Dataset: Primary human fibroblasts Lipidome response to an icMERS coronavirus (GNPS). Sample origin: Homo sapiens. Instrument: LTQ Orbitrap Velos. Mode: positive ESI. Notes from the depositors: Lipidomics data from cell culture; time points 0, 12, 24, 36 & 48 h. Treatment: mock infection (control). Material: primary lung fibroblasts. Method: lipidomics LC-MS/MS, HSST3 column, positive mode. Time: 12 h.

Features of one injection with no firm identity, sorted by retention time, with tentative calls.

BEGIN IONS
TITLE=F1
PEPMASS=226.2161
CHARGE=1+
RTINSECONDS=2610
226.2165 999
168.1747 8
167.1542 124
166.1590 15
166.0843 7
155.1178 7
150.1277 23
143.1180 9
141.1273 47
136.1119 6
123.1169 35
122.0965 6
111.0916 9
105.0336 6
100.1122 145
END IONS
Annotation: Ion formula probably C14H28NO+. A better scan would help confirm this. Confidence 0.73.
Fragment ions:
100.1122 C6H14N+ (loss of C8H14O)
122.0965 C8H12N+ (loss of C6H16O)
123.1169 C9H15+ (loss of C5H13NO)
141.1273 C9H17O+ (loss of C5H11N)
166.1590 C11H20N+ (loss of C3H8O)
168.1747 C11H22N+ (loss of C3H6O)
226.2165 C14H28NO+ (precursor)

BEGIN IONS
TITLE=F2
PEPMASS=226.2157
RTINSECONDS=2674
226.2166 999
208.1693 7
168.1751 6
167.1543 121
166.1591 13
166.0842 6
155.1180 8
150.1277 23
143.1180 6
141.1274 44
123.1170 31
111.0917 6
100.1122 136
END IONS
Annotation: Fragments with one fitting formula: 167.1543 C10H19N2+, 166.1591 C11H20N+, 123.1170 C9H15+, 100.1122 C6H14N+.

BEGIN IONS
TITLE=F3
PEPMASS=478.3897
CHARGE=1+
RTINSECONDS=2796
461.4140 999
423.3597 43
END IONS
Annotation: Ion formula probably C29H52NO4+. Much of the strong signal is not assigned to this ion.

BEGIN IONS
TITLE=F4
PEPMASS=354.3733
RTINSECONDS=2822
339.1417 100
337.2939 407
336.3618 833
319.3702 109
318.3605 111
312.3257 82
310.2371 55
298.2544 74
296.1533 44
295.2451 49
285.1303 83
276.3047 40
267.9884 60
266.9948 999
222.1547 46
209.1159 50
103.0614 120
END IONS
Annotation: Ion formula probably C23H48NO+.

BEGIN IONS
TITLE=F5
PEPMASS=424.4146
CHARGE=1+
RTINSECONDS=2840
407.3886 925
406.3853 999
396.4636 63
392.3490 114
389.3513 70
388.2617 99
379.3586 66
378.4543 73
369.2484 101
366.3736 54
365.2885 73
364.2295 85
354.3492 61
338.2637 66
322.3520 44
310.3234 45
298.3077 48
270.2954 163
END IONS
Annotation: Ion formula probably C27H54NO2+.

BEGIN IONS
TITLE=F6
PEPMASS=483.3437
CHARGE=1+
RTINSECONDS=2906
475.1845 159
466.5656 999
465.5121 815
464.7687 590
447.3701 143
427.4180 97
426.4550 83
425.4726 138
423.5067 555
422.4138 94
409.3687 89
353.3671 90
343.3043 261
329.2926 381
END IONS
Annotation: Ion formula probably C26H47N2O6+.

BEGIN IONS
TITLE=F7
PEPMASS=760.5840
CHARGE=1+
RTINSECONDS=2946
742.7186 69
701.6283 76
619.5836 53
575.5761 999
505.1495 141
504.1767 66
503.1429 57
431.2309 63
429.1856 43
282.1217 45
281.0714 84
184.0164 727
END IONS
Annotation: A weak lead: PC 34:1, C42H83NO8P, [M]+. Confidence 0.56.
Fragment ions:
184.0164 C7H7NO3P+
575.5761 C39H75O2+ (loss of C3H8NO6P)

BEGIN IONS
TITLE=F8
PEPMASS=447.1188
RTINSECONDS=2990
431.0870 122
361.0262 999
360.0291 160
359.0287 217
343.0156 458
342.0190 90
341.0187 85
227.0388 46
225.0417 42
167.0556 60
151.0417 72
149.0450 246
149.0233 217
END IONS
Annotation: No confident match or formula.
